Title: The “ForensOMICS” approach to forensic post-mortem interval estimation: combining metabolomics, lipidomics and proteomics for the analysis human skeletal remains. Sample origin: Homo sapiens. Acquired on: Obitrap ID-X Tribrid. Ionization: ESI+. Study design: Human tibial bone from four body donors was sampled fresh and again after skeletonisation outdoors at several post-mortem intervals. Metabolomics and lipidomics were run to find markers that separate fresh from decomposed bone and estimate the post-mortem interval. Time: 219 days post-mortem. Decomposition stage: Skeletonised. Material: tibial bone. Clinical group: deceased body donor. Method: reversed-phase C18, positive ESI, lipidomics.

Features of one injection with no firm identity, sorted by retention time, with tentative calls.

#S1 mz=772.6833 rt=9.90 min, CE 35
strong (>30%): 709.6144 [C47H81O4+ (C2H9NO lost)] 727.6247 [C47H83O5+ (C2H7N lost)]
medium (5-30%): 279.1593 [C16H23O4+] 691.6033 [C47H79O3+ (C2H11NO2 lost)] 681.6192 [C46H81O3+ (C3H9NO2 lost)] 197.0809 [C10H13O4+] 443.3174 431.3162 [C27H43O4+] 261.1488 [C16H21O3+] 165.0911 [C10H13O2+] 413.3059 [C27H41O3+] 663.6088 [C46H79O2+]
weak (<5%): 251.1643 [C15H23O3+] 425.3067 319.2635 [C21H35O2+] 95.0855 [C7H11+] 109.1012 [C8H13+] 149.0963 [C10H13O+] 673.5950 680.5407 135.1172 755.5906 727.5571 89.0597 383.2969 397.3101 121.1012 159.1170
Call: Best ion formula, uncertain: C49H90NO5+. The spectrum may be mixed.

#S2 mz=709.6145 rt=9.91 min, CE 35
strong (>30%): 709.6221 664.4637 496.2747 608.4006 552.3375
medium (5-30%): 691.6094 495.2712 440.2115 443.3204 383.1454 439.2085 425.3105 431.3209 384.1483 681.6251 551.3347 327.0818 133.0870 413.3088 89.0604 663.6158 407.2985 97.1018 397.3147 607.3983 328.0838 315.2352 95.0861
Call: Low-mass fragments fit 97.1018 C7H13+, 95.0861 C7H11+, 89.0604 C4H9O2+.

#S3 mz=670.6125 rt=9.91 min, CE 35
strong (>30%): 670.6122 [C42H81NNaO3+ (precursor)]
weak (<5%): 283.2638 [C18H35O2+] 165.0908 [C10H13O2+] 89.0597
Call: Tentatively the lipid Cer 42:2;O2 (C42H81NO3, [M+Na]+). Another ion of the same compound would help confirm this.

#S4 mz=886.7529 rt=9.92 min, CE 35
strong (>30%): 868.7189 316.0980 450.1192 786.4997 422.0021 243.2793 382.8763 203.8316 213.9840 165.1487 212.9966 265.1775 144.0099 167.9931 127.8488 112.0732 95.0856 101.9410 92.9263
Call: The ion is C55H100NO7+. A better scan would help confirm this. Much of the strong signal is not assigned to this ion.

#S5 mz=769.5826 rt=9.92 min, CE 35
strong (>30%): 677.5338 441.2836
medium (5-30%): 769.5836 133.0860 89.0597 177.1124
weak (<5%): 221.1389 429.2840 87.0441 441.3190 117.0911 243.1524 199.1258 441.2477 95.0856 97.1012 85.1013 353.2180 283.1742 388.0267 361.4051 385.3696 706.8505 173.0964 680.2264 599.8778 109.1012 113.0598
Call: Low-mass fragments fit 89.0597 C4H9O2+. The spectrum may be mixed.

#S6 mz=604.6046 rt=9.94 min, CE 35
strong (>30%): 266.2852 [C18H36N+] 588.6106
medium (5-30%): 340.3593 265.2730 264.2696 [C18H34N+] 284.2961 [C18H38NO+]
weak (<5%): 133.0862 89.0597 81.0699 95.0856 283.2830 340.3799 109.1012 111.1167 237.2418 97.1011 83.0854 285.0859 98.9024 157.8750 119.1114 110.9261
Call: Probably Cer 40:1;O2, C40H79NO3, as [M+H-H2O]+.

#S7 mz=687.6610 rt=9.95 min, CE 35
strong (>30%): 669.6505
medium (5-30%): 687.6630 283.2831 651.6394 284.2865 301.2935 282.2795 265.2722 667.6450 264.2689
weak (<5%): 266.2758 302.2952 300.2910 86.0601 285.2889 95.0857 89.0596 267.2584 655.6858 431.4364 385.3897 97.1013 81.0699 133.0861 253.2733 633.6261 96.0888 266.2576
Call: Tentative formulas, best first: C41H87N2O5+ 0.85. If right, neutral C41H86N2O5, [M+H]+. Assuming C41H87N2O5+: assigned ions: 669.6505 C41H85N2O4+, 651.6394 C41H83N2O3+, 282.2795 C18H36NO+, 264.2689 C18H34N+. Mass differences fit H2O to 669.6505, 2 H2O to 651.6394.

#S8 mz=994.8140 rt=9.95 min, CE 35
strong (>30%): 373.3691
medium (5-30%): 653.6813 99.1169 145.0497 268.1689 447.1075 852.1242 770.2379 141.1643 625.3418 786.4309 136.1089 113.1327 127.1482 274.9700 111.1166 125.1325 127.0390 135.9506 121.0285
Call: Low-mass fragments fit 145.0497 C6H9O4+, 141.1643 C10H21+, 127.1482 C9H19+, 127.0390 C6H7O3+, 125.1325 C9H17+, 113.1327 C8H17+, 111.1166 C8H15+, 99.1169 C7H15+.
